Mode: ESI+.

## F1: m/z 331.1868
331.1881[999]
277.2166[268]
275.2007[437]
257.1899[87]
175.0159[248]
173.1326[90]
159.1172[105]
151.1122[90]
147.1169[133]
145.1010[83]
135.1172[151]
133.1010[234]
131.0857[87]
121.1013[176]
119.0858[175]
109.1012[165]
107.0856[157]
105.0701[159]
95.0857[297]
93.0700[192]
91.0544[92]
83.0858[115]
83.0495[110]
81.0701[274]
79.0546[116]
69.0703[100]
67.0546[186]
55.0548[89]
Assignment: Tentative composition C18H28NaO4+. This ion alone may not settle the call. Eluted at 10.2 min.
Fragment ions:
- 331.1881 = C18H28NaO4+ precursor
- 257.1899 = C18H25O+ (loss of H3NaO3)
- 173.1326 = C13H17+
- 159.1172 = C12H15+
- 151.1122 = C10H15O+
- 147.1169 = C11H15+
- 145.1010 = C11H13+
- 131.0857 = C10H11+
- 119.0858 = C9H11+
- 109.1012 = C8H13+
- 107.0856 = C8H11+
- 105.0701 = C8H9+
- 95.0857 = C7H11+
- 93.0700 = C7H9+
- 91.0544 = C7H7+
- 83.0858 = C6H11+
- 83.0495 = C5H7O+
- 81.0701 = C6H9+
- 79.0546 = C6H7+
- 69.0703 = C5H9+
- 67.0546 = C5H7+
- 55.0548 = C4H7+

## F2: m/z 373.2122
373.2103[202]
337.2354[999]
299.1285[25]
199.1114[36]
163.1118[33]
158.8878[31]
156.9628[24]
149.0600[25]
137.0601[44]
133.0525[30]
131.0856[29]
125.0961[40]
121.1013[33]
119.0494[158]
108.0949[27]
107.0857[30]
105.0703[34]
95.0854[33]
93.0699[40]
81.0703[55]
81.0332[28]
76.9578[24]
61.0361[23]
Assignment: Precursor loses HCl to 337.2354. By mass alone: 81.0703 C6H9+. Eluted at 10.0 min.

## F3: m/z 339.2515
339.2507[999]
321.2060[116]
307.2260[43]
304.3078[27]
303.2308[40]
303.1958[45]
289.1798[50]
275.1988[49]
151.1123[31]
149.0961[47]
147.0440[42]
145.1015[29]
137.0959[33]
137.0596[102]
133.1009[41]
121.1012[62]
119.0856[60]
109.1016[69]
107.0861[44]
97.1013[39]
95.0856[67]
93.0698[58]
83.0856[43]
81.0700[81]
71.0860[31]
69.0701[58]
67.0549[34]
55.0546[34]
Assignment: Likely formula C18H36O4 ([M+Na]+, ion C18H36NaO4+). Class: Fatty Acyls. This ion alone may not settle the call. Eluted at 10.1 min.
Fragment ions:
- 339.2507 = C18H36NaO4+ precursor
- 307.2260 = C17H32NaO3+ (loss of CH4O)
- 151.1123 = C10H15O+
- 149.0961 = C10H13O+
- 145.1015 = C11H13+
- 137.0959 = C9H13O+
- 119.0856 = C9H11+
- 109.1016 = C8H13+
- 107.0861 = C8H11+
- 97.1013 = C7H13+
- 95.0856 = C7H11+
- 93.0698 = C7H9+
- 83.0856 = C6H11+
- 81.0700 = C6H9+
- 71.0860 = C5H11+
- 69.0701 = C5H9+
- 67.0549 = C5H7+
- 55.0546 = C4H7+

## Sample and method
Mass spectrometer: Q Exactive
Study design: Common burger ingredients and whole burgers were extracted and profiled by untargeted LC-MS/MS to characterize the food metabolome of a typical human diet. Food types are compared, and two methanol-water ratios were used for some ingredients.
Run details: extract: methanol-water 1:1; method: reverse phase C18, positive ESI, Q Exactive; material: Pickles
Study: Burger ingredients common human diet
MassIVE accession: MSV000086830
